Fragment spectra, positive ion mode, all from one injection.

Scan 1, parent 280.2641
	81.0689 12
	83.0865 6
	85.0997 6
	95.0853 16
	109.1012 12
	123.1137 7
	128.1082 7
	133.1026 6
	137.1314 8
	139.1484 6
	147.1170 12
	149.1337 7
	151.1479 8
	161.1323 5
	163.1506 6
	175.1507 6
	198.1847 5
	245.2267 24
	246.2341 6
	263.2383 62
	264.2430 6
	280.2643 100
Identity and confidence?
Tentatively the lipid FA 18:2 amide (C18H33NO, [M+H]+). Estimated probability 0.63. Retention 8.6 min.
Peaks:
81.0689 = C6H9+
83.0865 = C6H11+
85.0997 = C6H13+
95.0853 = C7H11+
109.1012 = C8H13+
128.1082 = C7H14NO+
137.1314 = C10H17+
139.1484 = C10H19+
147.1170 = C11H15+
149.1337 = C11H17+
151.1479 = C11H19+
198.1847 = C12H24NO+
245.2267 = C18H29+
263.2383 = C18H31O+
280.2643 = C18H34NO+ (precursor)

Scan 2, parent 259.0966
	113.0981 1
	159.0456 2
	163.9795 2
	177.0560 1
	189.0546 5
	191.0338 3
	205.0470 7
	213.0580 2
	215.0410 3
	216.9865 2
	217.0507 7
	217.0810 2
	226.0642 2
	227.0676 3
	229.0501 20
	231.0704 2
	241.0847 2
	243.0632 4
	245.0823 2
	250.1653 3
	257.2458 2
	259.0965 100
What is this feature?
C15H15O4+; most likely C15H14O4 as [M+H]+. No structure assigned. Estimated probability 0.72. Retention 8.6 min.
Peaks:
177.0560 = C10H9O3+
189.0546 = C11H9O3+
191.0338 = C10H7O4+
217.0507 = C12H9O4+
229.0501 = C13H9O4+
241.0847 = C15H13O3+
243.0632 = C14H11O4+
245.0823 = C14H13O4+
259.0965 = C15H15O4+ (precursor)

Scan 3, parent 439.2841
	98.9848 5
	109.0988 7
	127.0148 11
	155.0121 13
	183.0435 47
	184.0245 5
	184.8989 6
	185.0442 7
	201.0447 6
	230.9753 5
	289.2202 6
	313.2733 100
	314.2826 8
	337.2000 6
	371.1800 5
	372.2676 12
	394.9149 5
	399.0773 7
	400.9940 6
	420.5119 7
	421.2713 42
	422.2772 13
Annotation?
[M+H]+ of C21H43O7P; a weak lead is CCCCCCCCCCCCCCCC(=O)OCC(O)COP(=O)(O)OCC or something close to it. Class: Glycerophospholipids. Estimated probability 0.54. Retention 8.7 min.
Peaks:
98.9848 = H4O4P+
127.0148 = C2H8O4P+
313.2733 = C19H37O3+
421.2713 = C21H42O6P+
Chance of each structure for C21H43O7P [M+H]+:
CCCCCCCCCCCCCCCC(=O)OCC(O)COP(=O)(O)OCC: 0.54
CCCCCCCCCCCCCCCC(=O)OCC(O)COP(=O)(OC)OC: 0.09
none of these: 0.37

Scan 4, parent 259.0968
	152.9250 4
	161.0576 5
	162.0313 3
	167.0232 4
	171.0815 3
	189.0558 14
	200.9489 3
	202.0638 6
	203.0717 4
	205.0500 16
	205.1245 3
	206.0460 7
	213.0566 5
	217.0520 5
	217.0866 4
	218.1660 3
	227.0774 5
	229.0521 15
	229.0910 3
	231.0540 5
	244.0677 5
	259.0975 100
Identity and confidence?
C15H15O4+; most likely C15H14O4 as [M+H]+. No structure assigned. Retention 8.8 min.

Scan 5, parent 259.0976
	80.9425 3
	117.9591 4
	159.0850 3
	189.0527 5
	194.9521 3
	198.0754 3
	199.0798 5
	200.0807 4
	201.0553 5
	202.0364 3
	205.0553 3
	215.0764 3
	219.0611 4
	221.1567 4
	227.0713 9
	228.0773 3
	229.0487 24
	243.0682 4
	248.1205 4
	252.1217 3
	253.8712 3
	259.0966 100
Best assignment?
C15H15O4+; most likely C15H14O4 as [M+H]+. No structure assigned. Retention 8.8 min.

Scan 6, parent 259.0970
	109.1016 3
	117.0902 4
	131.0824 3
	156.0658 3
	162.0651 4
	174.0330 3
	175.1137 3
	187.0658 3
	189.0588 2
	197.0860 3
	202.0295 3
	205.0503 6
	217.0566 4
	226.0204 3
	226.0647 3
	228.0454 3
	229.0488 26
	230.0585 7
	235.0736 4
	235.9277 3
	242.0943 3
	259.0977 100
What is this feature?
Best ion formula, uncertain: C15H15O4+. Retention 8.8 min.

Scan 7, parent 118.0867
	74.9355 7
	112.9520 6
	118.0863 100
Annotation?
Best ion formula, uncertain: C5H12NO2+. Retention 9.0 min.

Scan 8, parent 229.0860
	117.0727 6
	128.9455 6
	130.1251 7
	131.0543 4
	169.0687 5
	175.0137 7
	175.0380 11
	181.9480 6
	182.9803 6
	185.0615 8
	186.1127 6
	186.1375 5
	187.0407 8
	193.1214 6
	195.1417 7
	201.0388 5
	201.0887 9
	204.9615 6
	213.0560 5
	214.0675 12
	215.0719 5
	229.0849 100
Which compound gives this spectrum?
Best ion formula, uncertain: C14H13O3+. Retention 9.1 min.

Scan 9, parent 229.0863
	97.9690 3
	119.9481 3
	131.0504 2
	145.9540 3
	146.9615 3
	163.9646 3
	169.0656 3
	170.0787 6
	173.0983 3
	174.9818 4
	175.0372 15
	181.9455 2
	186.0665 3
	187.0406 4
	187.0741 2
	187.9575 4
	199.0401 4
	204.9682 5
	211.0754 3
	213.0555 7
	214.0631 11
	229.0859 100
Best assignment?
C14H13O3+; most likely C14H12O3 as [M+H]+. No structure assigned. Retention 9.2 min.

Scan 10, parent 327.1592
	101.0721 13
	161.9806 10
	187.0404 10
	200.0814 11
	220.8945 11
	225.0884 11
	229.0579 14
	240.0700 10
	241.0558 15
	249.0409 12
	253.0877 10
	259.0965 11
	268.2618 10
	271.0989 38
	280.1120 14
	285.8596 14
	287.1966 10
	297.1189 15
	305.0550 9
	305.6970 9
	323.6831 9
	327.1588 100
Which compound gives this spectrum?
Best ion formula, uncertain: C20H23O4+. Retention 9.2 min.

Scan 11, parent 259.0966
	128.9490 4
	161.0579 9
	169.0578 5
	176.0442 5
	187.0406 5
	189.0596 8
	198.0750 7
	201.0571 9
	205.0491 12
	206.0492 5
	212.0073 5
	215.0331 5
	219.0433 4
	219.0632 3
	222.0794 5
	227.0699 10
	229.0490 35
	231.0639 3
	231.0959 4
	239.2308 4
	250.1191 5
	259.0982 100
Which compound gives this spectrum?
C15H15O4+; most likely C15H14O4 as [M+H]+. No structure assigned. Retention 9.3 min.

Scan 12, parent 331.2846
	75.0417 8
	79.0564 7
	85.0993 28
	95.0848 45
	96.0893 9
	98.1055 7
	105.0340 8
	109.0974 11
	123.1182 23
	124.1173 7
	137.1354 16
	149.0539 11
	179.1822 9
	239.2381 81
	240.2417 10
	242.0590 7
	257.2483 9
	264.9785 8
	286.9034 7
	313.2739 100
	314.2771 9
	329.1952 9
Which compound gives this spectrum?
Tentatively the lipid MG 16:0 (C19H38O4, [M+H]+). Estimated probability 0.58. Retention 9.3 min.
Peaks:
95.0848 = C7H11+
239.2381 = C16H31O+
257.2483 = C16H33O2+
313.2739 = C19H37O3+

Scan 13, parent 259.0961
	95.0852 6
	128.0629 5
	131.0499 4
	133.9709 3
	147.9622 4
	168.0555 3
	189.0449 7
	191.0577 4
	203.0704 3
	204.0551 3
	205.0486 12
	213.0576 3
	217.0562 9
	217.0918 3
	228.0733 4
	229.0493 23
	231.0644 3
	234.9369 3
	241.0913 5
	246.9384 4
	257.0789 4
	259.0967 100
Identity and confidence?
Best ion formula, uncertain: C15H15O4+. Estimated probability 0.87. Retention 9.3 min.
Peaks:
95.0852 = C7H11+
131.0499 = C9H7O+
203.0704 = C12H11O3+
205.0486 = C11H9O4+
229.0493 = C13H9O4+
231.0644 = C13H11O4+
259.0967 = C15H15O4+ (precursor)
Chance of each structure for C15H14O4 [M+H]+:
5-Methoxyseselin, COc1cc2c(c3oc(=O)ccc13)C=CC(C)(C)O2: 0.09
Xanthoxyletin, COc1c2c(cc3oc(=O)ccc13)OC(C)(C)C=C2: 0.05
Alloxanthoxyletin, COc1cc2oc(=O)ccc2c2c1C=CC(C)(C)O2: 0.04
none of these: 0.82

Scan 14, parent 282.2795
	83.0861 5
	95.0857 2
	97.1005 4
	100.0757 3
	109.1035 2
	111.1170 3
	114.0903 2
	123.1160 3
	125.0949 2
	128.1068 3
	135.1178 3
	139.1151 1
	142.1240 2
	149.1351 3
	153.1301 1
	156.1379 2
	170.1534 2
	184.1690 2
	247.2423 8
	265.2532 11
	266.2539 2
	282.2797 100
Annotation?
Tentatively the lipid FA 18:1 amide (C18H35NO, [M+H]+). Estimated probability 0.52. Retention 9.4 min.
Peaks:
83.0861 = C6H11+
95.0857 = C7H11+
97.1005 = C7H13+
100.0757 = C5H10NO+
111.1170 = C8H15+
114.0903 = C6H12NO+
123.1160 = C9H15+
125.0949 = C8H13O+
128.1068 = C7H14NO+
135.1178 = C10H15+
156.1379 = C9H18NO+
170.1534 = C10H20NO+
184.1690 = C11H22NO+
247.2423 = C18H31+
265.2532 = C18H33O+
282.2797 = C18H36NO+ (precursor)

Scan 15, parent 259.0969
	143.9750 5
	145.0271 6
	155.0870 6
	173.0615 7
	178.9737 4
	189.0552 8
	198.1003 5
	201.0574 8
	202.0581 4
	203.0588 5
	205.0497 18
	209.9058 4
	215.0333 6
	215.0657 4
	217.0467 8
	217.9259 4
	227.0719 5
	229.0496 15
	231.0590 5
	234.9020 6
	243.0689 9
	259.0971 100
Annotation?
Best ion formula, uncertain: C15H15O4+. Retention 9.4 min.

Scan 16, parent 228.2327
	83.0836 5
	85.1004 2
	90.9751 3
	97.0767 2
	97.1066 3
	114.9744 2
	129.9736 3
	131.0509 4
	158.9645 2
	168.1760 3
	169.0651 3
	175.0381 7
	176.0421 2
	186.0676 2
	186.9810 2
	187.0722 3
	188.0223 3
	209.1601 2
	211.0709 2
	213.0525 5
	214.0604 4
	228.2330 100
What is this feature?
Best ion formula, uncertain: C14H30NO+. This scan alone may not settle the call. Retention 9.4 min.

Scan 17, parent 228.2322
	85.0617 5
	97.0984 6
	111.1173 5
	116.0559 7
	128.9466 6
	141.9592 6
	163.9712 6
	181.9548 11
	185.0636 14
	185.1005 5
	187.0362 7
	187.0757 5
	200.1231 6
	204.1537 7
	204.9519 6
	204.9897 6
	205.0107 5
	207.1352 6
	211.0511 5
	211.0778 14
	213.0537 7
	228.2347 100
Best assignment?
Fragments with one fitting formula: 111.1173 C8H15+. Retention 9.4 min.

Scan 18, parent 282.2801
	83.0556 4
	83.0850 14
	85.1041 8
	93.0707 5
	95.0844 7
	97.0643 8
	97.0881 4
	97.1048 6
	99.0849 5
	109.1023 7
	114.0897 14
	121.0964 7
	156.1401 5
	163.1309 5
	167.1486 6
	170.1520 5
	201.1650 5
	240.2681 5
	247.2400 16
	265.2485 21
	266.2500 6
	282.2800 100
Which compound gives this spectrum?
Composition C18H36NO+; not identified further. Retention 9.5 min.

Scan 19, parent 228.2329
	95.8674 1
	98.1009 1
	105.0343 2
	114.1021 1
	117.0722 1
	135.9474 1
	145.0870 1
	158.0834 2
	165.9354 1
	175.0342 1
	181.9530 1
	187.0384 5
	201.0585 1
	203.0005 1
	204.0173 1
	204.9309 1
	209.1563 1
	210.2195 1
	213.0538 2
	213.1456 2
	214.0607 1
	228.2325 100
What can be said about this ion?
Best ion formula, uncertain: C14H30NO+. This scan alone may not settle the call. Retention 9.5 min.

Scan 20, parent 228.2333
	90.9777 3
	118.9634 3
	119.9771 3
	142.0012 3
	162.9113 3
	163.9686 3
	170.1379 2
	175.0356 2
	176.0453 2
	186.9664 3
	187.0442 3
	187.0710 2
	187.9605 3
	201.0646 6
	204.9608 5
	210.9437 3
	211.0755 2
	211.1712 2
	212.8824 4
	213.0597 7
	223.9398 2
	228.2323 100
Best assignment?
Best ion formula, uncertain: C14H30NO+. This scan alone may not settle the call. Retention 9.5 min.

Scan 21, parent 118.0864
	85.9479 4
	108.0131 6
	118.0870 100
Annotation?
Composition C5H12NO2+; not identified further. This scan alone may not settle the call. Retention 9.6 min.

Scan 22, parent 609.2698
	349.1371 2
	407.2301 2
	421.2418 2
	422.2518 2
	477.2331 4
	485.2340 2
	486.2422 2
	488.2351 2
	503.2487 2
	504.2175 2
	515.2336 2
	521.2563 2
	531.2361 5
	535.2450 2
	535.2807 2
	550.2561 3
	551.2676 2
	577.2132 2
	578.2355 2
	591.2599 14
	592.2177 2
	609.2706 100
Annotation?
Best ion formula, uncertain: C35H37N4O6+. Estimated probability 0.60. Retention 9.6 min.
Peaks:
349.1371 = C17H21N2O6+
488.2351 = C32H30N3O2+
504.2175 = C33H30NO4+
515.2336 = C34H31N2O3+
521.2563 = C32H33N4O3+
531.2361 = C33H31N4O3+
551.2676 = C33H35N4O4+
591.2599 = C35H35N4O5+
609.2706 = C35H37N4O6+ (precursor)

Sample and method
Organism or sample type: Citrus sinensis
Acquired on: maXis 4G
Preparation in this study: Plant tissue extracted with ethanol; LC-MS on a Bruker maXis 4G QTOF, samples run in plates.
Health: Sick
Strain: Hamlin
Hlb disease rating: 3.5
Material: Budwood
Genotype: rootstock: Swingle
Title: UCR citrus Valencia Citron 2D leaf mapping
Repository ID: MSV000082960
